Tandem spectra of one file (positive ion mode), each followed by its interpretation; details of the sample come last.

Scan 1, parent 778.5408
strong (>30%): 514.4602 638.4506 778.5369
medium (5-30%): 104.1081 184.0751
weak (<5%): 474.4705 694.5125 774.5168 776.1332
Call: Best ion formula, uncertain: C44H77NO8P+. A better scan would help confirm this. It comes off at 304 s.

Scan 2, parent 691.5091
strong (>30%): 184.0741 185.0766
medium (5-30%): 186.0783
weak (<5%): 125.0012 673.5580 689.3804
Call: Candidate ion formulas, none certain: C36H71N2O10+, score 0.13. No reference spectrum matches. It comes off at 329 s.

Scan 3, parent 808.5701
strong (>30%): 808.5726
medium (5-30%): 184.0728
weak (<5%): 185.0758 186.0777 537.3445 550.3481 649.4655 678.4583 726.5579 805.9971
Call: Best ion formula, uncertain: C46H81NO8P+. The selected precursor is its M+2 isotope peak. It comes off at 342 s.

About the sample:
Organism: Homo sapiens
Method: QTOF positive mode
Material: plasma
Project: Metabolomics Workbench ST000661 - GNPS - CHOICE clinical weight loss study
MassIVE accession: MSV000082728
